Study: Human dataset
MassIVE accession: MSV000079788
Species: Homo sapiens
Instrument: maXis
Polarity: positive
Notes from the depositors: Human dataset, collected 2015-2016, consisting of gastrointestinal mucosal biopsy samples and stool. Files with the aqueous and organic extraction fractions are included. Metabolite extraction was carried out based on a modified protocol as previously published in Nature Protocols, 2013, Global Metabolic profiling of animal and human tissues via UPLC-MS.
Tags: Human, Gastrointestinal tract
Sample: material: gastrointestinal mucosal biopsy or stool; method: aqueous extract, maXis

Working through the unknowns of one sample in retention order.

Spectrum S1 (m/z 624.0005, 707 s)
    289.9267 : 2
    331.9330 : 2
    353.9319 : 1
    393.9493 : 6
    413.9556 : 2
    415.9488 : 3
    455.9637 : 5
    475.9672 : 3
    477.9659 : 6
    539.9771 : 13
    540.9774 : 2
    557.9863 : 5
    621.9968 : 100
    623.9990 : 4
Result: Likely inorganic or metal-containing ion. Confidence 0.80.

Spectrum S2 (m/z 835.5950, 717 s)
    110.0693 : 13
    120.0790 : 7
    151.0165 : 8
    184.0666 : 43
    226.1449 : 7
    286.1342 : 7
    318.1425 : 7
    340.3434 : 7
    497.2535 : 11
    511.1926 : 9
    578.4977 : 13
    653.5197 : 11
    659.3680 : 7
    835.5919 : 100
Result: Tentative composition C47H84N2O8P+. Confidence 0.59.
Peak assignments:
- m/z 226.1449 C15H18N2+•
- m/z 497.2535 C25H40NO7P+•
- m/z 835.5919 C47H84N2O8P+ precursor

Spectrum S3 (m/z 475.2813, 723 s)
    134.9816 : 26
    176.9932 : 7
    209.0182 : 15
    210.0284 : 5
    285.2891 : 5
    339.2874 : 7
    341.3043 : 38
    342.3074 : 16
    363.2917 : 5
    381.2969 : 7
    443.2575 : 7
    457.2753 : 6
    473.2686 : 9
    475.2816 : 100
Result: No formula scored well. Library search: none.

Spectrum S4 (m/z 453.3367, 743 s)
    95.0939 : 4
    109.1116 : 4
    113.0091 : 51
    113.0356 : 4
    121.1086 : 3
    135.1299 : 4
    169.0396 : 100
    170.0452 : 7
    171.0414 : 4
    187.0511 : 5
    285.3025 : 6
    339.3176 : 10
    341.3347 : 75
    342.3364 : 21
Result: Tentative composition C30H45O3+. A better scan would help confirm this. Some main peaks are unassigned, so the spectrum may be mixed.

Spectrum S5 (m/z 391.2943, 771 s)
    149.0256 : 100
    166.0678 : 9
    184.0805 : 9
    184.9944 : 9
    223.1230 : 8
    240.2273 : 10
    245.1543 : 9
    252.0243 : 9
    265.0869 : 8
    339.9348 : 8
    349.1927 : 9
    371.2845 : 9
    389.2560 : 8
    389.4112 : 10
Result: Tentative composition C23H39N2O3+.

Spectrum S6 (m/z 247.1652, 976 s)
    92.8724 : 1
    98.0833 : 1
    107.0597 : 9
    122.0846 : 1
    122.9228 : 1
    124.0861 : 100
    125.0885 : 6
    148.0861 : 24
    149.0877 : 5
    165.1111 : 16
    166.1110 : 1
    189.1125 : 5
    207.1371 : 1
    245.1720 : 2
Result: Tentative composition C12H19N6+. Confidence 0.74.
Peak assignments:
- m/z 107.0597 C6H7N2+
- m/z 124.0861 C6H10N3+
- m/z 148.0861 C8H10N3+ (C4H9N3 lost)
- m/z 189.1125 C10H13N4+ (C2H6N2 lost)

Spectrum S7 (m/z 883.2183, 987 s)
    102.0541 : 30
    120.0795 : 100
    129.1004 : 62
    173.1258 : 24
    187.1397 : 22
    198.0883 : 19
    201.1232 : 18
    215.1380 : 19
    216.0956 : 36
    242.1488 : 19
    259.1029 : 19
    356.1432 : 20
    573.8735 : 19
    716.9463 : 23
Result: Small ions: 102.0541 C4H8NO2+. No formula scored well. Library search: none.

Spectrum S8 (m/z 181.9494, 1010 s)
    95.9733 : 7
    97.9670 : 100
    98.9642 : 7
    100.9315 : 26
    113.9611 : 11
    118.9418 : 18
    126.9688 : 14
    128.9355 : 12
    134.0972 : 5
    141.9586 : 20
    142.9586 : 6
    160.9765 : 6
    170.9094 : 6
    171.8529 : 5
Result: Likely inorganic or metal-containing ion. Confidence 0.80.
